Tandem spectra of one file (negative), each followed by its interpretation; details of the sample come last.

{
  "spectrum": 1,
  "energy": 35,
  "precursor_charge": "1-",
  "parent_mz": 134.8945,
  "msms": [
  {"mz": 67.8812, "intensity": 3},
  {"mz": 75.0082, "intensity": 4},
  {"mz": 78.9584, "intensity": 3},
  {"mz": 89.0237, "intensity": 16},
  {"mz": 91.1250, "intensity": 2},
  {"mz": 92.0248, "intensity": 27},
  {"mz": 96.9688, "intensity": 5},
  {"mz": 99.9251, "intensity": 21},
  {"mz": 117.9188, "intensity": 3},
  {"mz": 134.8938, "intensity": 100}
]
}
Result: Not annotated. Retention 2.5 min.

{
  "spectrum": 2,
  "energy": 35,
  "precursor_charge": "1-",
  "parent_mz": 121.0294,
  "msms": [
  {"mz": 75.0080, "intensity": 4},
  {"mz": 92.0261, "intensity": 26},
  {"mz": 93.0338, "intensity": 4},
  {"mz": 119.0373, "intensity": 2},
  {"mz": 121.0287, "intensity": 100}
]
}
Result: Tentatively 4-hydroxybenzaldehyde, O=Cc1ccc(O)cc1 or a related isomer (C7H6O2, [M-H]-). Retention 2.4 min.
Peak formulas, by exact mass: m/z 92.0261 C6H4O-•; m/z 93.0338 C6H5O-; m/z 121.0287 precursor
Chance of each structure for C7H6O2 [M-H]-: 4-hydroxybenzaldehyde, O=Cc1ccc(O)cc1 50%; 3-Hydroxybenzaldehyde, O=Cc1cccc(O)c1 18%; 3-(hydroxymethylidene)cyclopenta-1,4-diene-1-carbaldehyde, O=CC1=CC(=CO)C=C1 4%; other 28%

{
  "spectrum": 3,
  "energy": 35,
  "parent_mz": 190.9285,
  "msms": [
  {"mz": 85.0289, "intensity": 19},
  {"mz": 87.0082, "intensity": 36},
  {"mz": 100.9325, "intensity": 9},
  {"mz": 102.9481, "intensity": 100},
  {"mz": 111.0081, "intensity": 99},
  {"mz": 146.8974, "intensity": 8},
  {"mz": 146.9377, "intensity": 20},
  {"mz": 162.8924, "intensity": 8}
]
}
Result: Likely inorganic or metal-containing ion. The spectrum may be mixed. Retention 2.4 min.

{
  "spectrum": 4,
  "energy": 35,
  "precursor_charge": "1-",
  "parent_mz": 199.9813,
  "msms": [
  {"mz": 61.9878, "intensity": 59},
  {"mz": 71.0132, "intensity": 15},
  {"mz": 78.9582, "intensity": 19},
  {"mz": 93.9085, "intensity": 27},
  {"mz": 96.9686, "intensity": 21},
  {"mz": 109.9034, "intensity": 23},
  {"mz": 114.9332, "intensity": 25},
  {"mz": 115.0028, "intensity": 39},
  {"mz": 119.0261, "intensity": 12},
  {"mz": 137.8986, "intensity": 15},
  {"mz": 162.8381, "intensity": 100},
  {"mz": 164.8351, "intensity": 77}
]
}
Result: Likely inorganic or metal-containing ion. Retention 2.4 min.

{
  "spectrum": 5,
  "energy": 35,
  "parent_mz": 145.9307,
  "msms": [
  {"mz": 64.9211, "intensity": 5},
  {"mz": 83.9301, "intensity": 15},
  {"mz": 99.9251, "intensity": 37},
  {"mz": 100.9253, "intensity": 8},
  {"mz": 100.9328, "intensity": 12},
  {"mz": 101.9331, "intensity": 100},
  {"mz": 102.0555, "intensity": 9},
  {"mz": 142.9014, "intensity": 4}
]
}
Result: Likely inorganic or metal-containing ion. Retention 2.4 min.

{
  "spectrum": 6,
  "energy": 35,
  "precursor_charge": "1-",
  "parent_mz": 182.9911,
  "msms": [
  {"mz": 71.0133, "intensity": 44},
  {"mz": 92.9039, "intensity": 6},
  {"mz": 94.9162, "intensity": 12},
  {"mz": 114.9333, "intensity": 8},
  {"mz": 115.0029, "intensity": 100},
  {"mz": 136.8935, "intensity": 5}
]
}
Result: C5H4NaO6-; most likely C4H4O4 as [M-H+HCOONa]-. No structure assigned. This ion alone may not settle the call. Retention 2.4 min.
Peak formulas, by exact mass: m/z 71.0133 C3H3O2-; m/z 115.0029 C4H3O4-

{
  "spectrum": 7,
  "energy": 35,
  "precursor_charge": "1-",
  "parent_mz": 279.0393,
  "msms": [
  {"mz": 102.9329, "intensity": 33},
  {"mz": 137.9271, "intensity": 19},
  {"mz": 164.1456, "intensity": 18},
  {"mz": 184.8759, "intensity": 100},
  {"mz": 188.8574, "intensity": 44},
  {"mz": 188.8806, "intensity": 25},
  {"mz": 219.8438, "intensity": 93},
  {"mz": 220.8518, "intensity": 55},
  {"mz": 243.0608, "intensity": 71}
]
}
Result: Likely inorganic or metal-containing ion. Retention 2.5 min.

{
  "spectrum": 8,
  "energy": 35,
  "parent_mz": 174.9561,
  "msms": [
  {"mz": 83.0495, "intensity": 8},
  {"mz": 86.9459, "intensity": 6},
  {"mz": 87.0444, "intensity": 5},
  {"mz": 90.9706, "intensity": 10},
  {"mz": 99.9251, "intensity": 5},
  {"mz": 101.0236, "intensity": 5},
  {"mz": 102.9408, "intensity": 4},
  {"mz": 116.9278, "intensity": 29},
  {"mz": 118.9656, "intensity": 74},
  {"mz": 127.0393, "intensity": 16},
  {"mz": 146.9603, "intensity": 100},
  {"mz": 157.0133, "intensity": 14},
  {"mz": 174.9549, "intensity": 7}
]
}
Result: Likely calcium adduct ion: CaC3H3O6-. Retention 2.4 min.

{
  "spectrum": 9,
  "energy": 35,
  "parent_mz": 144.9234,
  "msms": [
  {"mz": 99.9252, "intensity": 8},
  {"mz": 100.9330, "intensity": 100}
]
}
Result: Likely inorganic or metal-containing ion. Retention 2.4 min.

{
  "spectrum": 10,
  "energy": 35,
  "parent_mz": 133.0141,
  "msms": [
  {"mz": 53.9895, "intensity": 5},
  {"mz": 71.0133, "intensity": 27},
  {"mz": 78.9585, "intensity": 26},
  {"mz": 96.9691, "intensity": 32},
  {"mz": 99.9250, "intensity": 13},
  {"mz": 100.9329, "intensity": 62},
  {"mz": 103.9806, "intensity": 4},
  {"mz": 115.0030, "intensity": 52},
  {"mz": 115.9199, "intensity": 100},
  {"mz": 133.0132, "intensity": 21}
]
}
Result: Mass differences fit H2O to 115.0030. The spectrum may be mixed. Retention 2.4 min.

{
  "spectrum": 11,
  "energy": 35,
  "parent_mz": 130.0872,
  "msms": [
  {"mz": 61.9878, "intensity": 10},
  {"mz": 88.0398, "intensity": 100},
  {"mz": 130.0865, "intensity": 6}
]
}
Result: C6H12NO2-; most likely C6H13NO2 as [M-H]-. No structure assigned. This scan alone may not settle the call. The spectrum may be mixed. Retention 2.5 min.
Peak formulas, by exact mass: m/z 88.0398 C3H6NO2-; m/z 130.0865 precursor

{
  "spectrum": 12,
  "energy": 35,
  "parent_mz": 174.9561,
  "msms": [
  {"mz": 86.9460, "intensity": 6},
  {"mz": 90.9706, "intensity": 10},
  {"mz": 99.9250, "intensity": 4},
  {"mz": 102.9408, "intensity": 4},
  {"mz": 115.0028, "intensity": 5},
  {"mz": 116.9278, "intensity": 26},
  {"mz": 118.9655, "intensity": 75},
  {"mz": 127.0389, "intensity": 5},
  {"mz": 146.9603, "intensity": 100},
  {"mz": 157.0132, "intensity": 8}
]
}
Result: Likely calcium adduct ion: CaC3H3O6-. Retention 2.4 min.

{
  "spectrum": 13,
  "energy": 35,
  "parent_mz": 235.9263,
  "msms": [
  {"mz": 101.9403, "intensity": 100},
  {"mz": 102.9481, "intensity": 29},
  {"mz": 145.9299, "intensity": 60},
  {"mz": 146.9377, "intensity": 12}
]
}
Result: Likely inorganic or metal-containing ion. Retention 2.4 min.

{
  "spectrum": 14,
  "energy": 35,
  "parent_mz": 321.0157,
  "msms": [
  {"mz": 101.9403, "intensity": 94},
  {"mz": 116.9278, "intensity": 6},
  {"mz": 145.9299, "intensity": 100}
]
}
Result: Likely inorganic or metal-containing ion. Retention 2.4 min.

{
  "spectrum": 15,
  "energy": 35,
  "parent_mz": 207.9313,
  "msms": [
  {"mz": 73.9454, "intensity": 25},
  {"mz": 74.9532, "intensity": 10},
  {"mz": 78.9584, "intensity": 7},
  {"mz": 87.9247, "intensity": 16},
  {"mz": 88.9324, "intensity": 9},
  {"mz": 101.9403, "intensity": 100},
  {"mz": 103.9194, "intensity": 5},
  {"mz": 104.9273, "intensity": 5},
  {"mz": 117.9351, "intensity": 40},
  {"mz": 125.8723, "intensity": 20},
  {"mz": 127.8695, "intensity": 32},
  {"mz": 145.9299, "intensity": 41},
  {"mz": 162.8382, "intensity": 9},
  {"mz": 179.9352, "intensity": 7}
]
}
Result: Likely inorganic or metal-containing ion. Retention 2.4 min.

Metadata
Sample origin: Homo sapiens
MS platform: Thermo Fusion Tribrid Orbitrap
Treatment: before FMT-AID
Clinical group: ulcerative colitis
Material: colon biopsy
This injection: sample source: Biopsy; factor: Pre-FMT
Dataset: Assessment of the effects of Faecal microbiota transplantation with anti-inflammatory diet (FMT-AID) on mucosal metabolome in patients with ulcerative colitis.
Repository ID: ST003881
